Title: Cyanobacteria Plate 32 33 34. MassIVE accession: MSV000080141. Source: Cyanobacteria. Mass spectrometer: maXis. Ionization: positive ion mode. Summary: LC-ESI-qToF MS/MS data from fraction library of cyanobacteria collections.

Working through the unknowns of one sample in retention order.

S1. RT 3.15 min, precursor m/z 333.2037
107.0853 12 C8H11+
109.1009 100 C8H13+
110.1054 13
134.0964 17
135.0800 32 C9H11O+
137.0946 9
163.0746 42 C10H11O2+
164.0768 11
179.1057 8 C11H15O2+
186.1117 30
188.0509 24
253.0850 7
287.2013 8 C19H27O2+ (loss of CH2O2)
299.1964 13
315.1947 29 C20H27O3+ (loss of H2O)
316.1944 12
331.1888 9
333.2030 37 C20H29O4+ precursor
Ion formula probably C20H29O4+. Another ion of the same compound would help confirm this. Confidence 0.82.

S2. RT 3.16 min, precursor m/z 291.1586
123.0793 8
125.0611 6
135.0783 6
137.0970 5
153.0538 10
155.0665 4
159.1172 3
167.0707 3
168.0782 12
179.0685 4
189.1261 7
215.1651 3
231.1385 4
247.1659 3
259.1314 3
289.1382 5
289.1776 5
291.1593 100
Ion formula probably C17H23O4+.

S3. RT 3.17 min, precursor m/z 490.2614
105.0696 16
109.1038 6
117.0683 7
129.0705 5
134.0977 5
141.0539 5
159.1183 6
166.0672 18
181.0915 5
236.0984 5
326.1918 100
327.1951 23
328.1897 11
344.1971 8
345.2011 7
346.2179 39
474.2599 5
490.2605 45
Low-mass fragments fit 129.0705 C10H9+, 105.0696 C8H9+. No formula scored well. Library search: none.

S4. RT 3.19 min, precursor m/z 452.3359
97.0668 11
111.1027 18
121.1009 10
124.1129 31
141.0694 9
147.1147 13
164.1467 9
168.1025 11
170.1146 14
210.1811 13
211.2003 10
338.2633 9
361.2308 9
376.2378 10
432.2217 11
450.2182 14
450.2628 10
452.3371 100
Ion formula probably C26H46NO5+. A better scan would help confirm this.

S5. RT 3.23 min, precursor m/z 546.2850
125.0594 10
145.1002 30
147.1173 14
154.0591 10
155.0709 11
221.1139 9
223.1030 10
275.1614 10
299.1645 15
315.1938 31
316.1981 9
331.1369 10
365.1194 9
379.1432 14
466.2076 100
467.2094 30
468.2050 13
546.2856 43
Low-mass fragments fit 155.0709 C8H11O3+, 147.1173 C11H15+. No formula scored well. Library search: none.

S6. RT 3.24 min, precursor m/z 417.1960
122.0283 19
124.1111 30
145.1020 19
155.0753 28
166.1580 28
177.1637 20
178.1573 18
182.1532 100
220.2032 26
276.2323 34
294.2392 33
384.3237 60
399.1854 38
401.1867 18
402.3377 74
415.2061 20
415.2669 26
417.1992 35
Losses from the precursor: H2O to 399.1854. Low-mass fragments fit 145.1020 C11H13+. No formula scored well. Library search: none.

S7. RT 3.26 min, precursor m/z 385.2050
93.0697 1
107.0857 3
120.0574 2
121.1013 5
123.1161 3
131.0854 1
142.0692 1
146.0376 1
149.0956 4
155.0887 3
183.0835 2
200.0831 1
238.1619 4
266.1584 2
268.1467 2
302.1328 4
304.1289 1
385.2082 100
Low-mass fragments fit 131.0854 C10H11+, 123.1161 C9H15+, 121.1013 C9H13+, 107.0857 C8H11+, 93.0697 C7H9+. No formula scored well. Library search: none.

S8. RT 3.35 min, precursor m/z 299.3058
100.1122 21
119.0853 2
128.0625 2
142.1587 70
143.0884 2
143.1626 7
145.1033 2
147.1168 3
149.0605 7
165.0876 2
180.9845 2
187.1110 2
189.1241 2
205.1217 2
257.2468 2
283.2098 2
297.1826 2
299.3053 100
Low-mass fragments fit 142.1587 C9H20N+, 100.1122 C6H14N+. Candidate ion formulas, none certain: C18H39N2O+ 0.29. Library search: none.

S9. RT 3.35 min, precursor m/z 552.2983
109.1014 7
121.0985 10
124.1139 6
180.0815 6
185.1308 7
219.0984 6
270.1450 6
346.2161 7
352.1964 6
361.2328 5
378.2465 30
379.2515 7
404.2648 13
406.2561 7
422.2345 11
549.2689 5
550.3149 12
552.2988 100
Low-mass fragments fit 109.1014 C8H13+. No formula scored well. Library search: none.

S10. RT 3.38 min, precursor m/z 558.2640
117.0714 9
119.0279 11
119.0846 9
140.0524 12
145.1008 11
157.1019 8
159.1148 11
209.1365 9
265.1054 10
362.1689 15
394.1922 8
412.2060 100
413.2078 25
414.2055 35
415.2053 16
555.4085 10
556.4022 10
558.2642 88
Losses from the precursor: C6H10O4 to 412.2060. Low-mass fragments fit 157.1019 C12H13+, 145.1008 C11H13+. No formula scored well. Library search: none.

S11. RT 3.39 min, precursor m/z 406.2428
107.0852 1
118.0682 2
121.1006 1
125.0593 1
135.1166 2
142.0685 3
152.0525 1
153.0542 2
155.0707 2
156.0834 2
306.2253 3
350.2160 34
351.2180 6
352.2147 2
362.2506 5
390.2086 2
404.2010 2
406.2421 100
Losses from the precursor: CO2 to 362.2506. Candidate ion formulas, none certain: C23H36NO3S+ 0.24. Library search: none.

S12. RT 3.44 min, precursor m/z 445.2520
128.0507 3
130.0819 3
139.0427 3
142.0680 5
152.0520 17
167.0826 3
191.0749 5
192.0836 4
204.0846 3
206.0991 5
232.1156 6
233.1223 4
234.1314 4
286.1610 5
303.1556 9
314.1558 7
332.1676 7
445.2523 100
No formula scored well. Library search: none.

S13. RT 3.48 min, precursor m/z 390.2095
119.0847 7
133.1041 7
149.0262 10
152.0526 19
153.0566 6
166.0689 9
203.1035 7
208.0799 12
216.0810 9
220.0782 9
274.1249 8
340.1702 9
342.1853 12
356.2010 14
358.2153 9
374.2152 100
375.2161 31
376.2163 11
Ion formula probably C22H32NO3S+. A better scan would help confirm this.

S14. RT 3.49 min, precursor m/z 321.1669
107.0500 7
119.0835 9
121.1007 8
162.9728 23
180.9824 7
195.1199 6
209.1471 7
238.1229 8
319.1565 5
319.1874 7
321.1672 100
Low-mass fragments fit 121.1007 C9H13+, 107.0500 C7H7O+. No formula scored well. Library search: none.

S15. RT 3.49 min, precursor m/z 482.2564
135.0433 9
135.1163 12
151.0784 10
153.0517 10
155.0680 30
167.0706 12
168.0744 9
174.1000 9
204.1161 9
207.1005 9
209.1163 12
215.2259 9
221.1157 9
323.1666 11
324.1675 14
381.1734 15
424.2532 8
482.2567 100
Low-mass fragments fit 135.1163 C10H15+. No formula scored well. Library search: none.

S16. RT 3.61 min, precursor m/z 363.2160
105.0704 10 C8H9+
109.0644 7 C7H9O+
121.1005 6 C9H13+
123.0789 12
133.0996 6
145.0997 22
153.0538 13 C8H9O3+
155.0707 7 C8H11O3+
159.1143 5
163.1114 17 C11H15O+
177.1246 6
178.1347 7 C12H18O+•
215.1469 5
259.1298 5
299.1619 12
331.1894 49 C20H27O4+ (loss of CH4O)
332.1949 10
363.2163 100 C21H31O5+ precursor
Ion formula probably C21H31O5+. A better scan would help confirm this. Confidence 0.74.
Chance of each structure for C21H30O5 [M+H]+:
0.20 17,21-dihydroxy-5beta-pregnane-3,11,20-trione, CC12CCC(=O)CC1CCC1C2C(=O)CC2(C)C1CCC2(O)C(=O)CO
0.05 CC12CCC(=O)C=C1CCC1C2C(=O)CC2(C)C1CCC2(O)C(O)CO
0.04 COC1C=C(CCC2(C)C(C)CCC3(C)C(C(=O)O)=CCCC32)C(=O)O1
0.71 none of these

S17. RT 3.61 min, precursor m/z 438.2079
111.0415 9 C4H8NaO2+
123.0785 7 C6H12NaO+
137.0938 8 C7H14NaO+
139.0795 6
153.0520 7 C6H10NaO3+
161.0968 7 C11H13O+
168.0444 7
185.1322 5 C14H17+
209.1204 5 C9H21O3S+
221.1066 6
221.1912 31 C15H25O+
222.1924 6
296.1382 5 C17H21NaO3+•
307.1335 6 C15H24NaO3S+
406.1997 9
420.2219 8
436.1826 6
438.2072 100 C24H33NNaO3S+ precursor
Ion formula probably C24H33NNaO3S+. Another ion of the same compound would help confirm this. Confidence 0.76.

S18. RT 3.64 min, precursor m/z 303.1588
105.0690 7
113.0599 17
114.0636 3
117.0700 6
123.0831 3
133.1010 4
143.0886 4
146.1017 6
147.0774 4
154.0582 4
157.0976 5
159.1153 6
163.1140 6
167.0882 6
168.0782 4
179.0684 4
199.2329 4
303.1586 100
Ion formula probably C18H23O4+.

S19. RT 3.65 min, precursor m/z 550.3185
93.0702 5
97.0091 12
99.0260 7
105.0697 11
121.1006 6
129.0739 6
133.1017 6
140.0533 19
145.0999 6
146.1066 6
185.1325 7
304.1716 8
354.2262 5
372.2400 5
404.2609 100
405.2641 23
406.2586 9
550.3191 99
Losses from the precursor: C6H10O4 to 404.2609. Low-mass fragments fit 133.1017 C10H13+, 121.1006 C9H13+, 105.0697 C8H9+, 93.0702 C7H9+. Candidate ion formulas, none certain: C28H49NNaO6S+ 0.11. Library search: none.

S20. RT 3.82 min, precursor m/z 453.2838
123.0797 11 C8H11O+
125.1310 5
133.1012 4
147.1199 5
149.1002 5
153.0544 5 C8H9O3+
167.0738 4
168.0463 4
179.1060 5 C11H15O2+
179.1448 5
212.1136 4
215.1399 4
221.1900 100 C15H25O+
222.1935 13
227.0921 6 C11H15O5+
319.2247 7 C20H31O3+
435.2838 6
453.2821 9 C25H41O7+ precursor
Ion formula probably C25H41O7+. Confidence 0.51.

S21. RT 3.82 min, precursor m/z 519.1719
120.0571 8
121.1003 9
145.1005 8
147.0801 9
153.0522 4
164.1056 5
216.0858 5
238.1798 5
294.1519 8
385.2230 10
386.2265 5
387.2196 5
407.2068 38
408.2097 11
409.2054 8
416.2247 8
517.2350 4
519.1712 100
Low-mass fragments fit 145.1005 C11H13+. No formula scored well. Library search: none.

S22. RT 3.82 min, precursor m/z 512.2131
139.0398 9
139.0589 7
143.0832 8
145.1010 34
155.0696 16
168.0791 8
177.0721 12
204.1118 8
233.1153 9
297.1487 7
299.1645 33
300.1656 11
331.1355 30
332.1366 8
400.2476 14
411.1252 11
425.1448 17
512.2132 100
Low-mass fragments fit 145.1010 C11H13+, 139.0398 C7H7O3+. No formula scored well. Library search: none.

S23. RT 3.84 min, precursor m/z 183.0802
105.0333 100 C7H5O+ benzoyl
106.0377 9
183.0800 51 C13H11O+ precursor
Likely Benzophenone, O=C(c1ccccc1)c1ccccc1 (C13H10O, [M+H]+). Confidence 0.75.
Chance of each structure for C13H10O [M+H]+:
0.75 Benzophenone, O=C(c1ccccc1)c1ccccc1
0.07 1-phenylhepta-3,5-diyn-1-one, CC#CC#CCC(=O)c1ccccc1
0.04 2-cyclopenta-2,4-dien-1-ylidene-1-phenylethanone, O=C(C=C1C=CC=C1)c1ccccc1
0.03 C=C1C=CC=C1C(=O)c1ccccc1 (in silico)
0.11 none of these

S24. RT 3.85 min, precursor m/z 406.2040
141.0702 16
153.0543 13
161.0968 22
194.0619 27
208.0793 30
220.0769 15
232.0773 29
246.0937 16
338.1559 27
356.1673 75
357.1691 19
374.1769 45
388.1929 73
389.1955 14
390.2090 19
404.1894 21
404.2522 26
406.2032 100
Losses from the precursor: H2O to 388.1929, CH4O to 374.1769. Candidate ion formulas, none certain: C22H32NO4S+ 0.68. Under C22H32NO4S+: peaks explained: 388.1929 C22H30NO3S+, 374.1769 C21H28NO3S+, 356.1673 C21H26NO2S+, 338.1559 C21H24NOS+, 246.0937 C14H16NOS+, 220.0769 C15H10NO+, 208.0793 C11H14NOS+, 161.0968 C11H13O+, 153.0543 C8H9O3+, 141.0702 C11H9+. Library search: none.

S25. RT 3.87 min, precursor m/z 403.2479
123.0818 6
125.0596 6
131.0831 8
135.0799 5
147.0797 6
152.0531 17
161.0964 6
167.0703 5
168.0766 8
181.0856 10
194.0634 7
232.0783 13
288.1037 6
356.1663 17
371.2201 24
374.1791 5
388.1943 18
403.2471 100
Ion formula probably C24H35O5+.
